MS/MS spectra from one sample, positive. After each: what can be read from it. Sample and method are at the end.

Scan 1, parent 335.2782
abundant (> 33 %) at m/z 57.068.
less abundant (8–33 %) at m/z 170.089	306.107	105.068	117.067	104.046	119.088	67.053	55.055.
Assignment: C18H39O5+; most likely C18H38O5 as [M+H]+. No structure assigned. Class: Organooxygen compounds. A better scan would help confirm this. (p = 0.92). RT 2.4 min.
Structure candidates for C18H38O5 [M+H]+, most likely first: 2-[2-[2-(2-decoxyethoxy)ethoxy]ethoxy]ethanol, CCCCCCCCCCOCCOCCOCCOCCO 0.42 | 2-[2-[2-[2-(3-methylnonoxy)ethoxy]ethoxy]ethoxy]ethanol, CCCCCCC(C)CCOCCOCCOCCOCCO 0.05 | none of these 0.53
Annotated peaks: 55.055: C4H7+ | 57.068: C4H9+ | 67.053: C5H7+

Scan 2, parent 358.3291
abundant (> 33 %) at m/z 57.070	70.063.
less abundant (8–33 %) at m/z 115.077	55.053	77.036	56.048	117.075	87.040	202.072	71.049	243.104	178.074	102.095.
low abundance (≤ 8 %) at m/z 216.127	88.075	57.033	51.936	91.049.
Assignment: Tentative composition C21H44NO3+. A better scan would help confirm this. RT 2.4 min.

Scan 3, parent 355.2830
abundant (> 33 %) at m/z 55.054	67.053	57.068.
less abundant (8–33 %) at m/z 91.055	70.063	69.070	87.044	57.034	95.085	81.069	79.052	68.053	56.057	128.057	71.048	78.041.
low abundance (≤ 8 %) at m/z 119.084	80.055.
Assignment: Small ions: 91.055 C7H7+, 87.044 C4H7O2+, 69.070 C5H9+, 57.068 C4H9+, 57.034 C3H5O+, 55.054 C4H7+. No confident formula. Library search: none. RT 2.4 min.

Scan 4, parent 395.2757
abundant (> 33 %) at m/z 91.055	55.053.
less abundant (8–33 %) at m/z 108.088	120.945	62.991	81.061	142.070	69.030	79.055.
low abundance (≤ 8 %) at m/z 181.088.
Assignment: Tentative composition C23H39O5+. A better scan would help confirm this. (p = 0.78). RT 2.5 min.
Structure candidates for C23H38O5 [M+H]+, most likely first: Gemeprost, CCCCC(C)(C)C(O)C=CC1C(O)CC(=O)C1CCCCC=CC(=O)OC 0.26 | none of these 0.74
Annotated peaks: 55.053: C4H7+ | 79.055: C6H7+ | 91.055: C7H7+

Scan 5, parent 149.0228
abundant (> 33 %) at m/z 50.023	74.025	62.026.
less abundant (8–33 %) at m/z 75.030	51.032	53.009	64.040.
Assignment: Tentative composition C8H5O3+. Some main peaks are unassigned, so the spectrum may be mixed. RT 2.5 min.

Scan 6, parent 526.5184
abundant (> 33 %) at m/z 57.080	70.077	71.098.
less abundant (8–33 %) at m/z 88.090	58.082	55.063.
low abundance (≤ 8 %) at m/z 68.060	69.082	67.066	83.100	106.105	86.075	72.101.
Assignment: Composition C33H68NO3+; not identified further. A better scan would help confirm this. Some main peaks are unassigned, so the spectrum may be mixed. RT 2.5 min.

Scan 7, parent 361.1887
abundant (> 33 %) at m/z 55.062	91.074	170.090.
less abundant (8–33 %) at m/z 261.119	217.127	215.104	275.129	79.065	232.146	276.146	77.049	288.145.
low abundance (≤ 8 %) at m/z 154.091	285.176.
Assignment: Tentative composition C21H26N2NaO2+. This ion alone may not settle the call. Some main peaks are unassigned, so the spectrum may be mixed. RT 2.5 min.

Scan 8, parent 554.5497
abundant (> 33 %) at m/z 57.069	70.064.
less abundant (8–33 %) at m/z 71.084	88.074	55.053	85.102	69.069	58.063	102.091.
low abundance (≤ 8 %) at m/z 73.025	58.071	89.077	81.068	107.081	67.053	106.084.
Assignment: Tentative composition C35H72NO3+. (p = 0.88). RT 2.7 min.
Annotated peaks: 55.053: C4H7+ | 57.069: C4H9+ | 67.053: C5H7+ | 69.069: C5H9+ | 71.084: C5H11+ | 81.068: C6H9+ | 85.102: C6H13+

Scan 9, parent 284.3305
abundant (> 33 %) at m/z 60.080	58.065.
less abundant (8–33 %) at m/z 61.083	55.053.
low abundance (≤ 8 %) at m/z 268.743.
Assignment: Likely cetrimonium, CCCCCCCCCCCCCCCC[N+](C)(C)C or a close isomer (C19H42N, [M]+). Class: Organonitrogen compounds. (p = 0.89). RT 2.8 min.
Structure candidates for C19H42N [M]+, most likely first: cetrimonium, CCCCCCCCCCCCCCCC[N+](C)(C)C 0.89 | none of these 0.11
Annotated peaks: 55.053: C4H7+ | 58.065: C3H8N+ | 60.080: C3H10N+

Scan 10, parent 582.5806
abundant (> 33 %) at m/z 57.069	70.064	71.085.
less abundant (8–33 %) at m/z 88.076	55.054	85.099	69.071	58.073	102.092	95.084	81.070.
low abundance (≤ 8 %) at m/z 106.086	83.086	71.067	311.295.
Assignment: Candidate ion formulas, none certain: C37H76NO3+ (79% of fragment height). If right, neutral C37H75NO3, [M+H]+. If C37H76NO3+: fragments: 311.295 C20H39O2+, 106.086 C4H12NO2+, 102.092 C5H12NO+, 95.084 C7H11+, 88.076 C4H10NO+, 83.086 C6H11+, 81.070 C6H9+, 71.085 C5H11+, 70.064 C4H8N+, 69.071 C5H9+, 57.069 C4H9+, 55.054 C4H7+. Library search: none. RT 3.0 min.

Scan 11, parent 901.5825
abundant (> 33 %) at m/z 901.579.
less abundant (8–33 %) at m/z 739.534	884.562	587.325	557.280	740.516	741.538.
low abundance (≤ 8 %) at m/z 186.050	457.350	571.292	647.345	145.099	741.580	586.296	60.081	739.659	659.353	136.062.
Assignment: Mass differences fit NH3 to 884.562, C6H10O5 to 739.534. Small ions: 60.081 C3H10N+. No confident formula. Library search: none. RT 3.1 min.

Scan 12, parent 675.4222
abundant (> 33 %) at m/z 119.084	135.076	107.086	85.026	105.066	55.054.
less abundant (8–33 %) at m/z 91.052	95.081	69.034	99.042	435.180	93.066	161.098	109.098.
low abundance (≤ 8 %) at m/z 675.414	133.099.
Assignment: Small ions: 107.086 C8H11+, 55.054 C4H7+. Candidate ion formulas, none certain: C40H60NaO7+ (95% of fragment height). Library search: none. RT 3.2 min.

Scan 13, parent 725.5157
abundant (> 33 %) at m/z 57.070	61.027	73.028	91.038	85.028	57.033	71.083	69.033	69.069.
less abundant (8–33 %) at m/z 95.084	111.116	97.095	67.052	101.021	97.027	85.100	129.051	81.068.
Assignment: Small ions: 111.116 C8H15+, 91.038 C3H7O3+, 85.100 C6H13+, 73.028 C3H5O2+, 69.069 C5H9+, 61.027 C2H5O2+, 57.070 C4H9+, 57.033 C3H5O+. Candidate ion formulas, none certain: C41H73O10+ (79% of fragment height); C39H74NaO10+ (87% of fragment height). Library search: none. RT 3.3 min.

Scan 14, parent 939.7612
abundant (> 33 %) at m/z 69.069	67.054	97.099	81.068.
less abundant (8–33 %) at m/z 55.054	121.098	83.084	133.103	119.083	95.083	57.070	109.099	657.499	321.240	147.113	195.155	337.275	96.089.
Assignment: C57H104NaO8+; most likely C57H104O8 as [M+Na]+. No structure assigned. A better scan would help confirm this. (p = 0.76). RT 3.4 min.
Annotated peaks: 55.054: C4H7+ | 57.070: C4H9+ | 67.054: C5H7+ | 69.069: C5H9+ | 83.084: C6H11+ | 97.099: C7H13+ | 337.275: C21H37O3+ | 657.499: C39H70NaO6+

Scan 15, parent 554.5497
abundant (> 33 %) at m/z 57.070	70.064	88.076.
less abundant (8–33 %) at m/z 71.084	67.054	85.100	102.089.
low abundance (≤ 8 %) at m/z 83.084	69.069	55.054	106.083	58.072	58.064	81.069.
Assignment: Tentative composition C35H72NO3+. (p = 0.88). RT 3.4 min.
Annotated peaks: 55.054: C4H7+ | 57.070: C4H9+ | 67.054: C5H7+ | 69.069: C5H9+ | 71.084: C5H11+ | 81.069: C6H9+ | 83.084: C6H11+ | 85.100: C6H13+

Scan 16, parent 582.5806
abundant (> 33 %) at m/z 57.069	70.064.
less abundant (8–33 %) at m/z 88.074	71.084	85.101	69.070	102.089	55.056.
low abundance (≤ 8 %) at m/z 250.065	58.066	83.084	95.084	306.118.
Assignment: Candidate ion formulas, none certain: C37H76NO3+ (80% of fragment height). If right, neutral C37H75NO3, [M+H]+. If C37H76NO3+: main product ions: 102.089 C5H12NO+, 95.084 C7H11+, 88.074 C4H10NO+, 85.101 C6H13+, 83.084 C6H11+, 71.084 C5H11+, 70.064 C4H8N+, 69.070 C5H9+, 58.066 C3H8N+, 57.069 C4H9+, 55.056 C4H7+. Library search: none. RT 3.5 min.

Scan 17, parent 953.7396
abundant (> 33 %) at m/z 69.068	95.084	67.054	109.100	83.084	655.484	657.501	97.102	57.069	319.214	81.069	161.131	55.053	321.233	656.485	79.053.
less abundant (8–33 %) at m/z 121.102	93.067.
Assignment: Small ions: 121.102 C9H13+, 97.102 C7H13+, 69.068 C5H9+, 57.069 C4H9+, 55.053 C4H7+. No confident formula. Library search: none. RT 3.5 min.

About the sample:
Source: Antarctic bacteria
Instrument: Agilent QTOF
Medium: CGA
Title: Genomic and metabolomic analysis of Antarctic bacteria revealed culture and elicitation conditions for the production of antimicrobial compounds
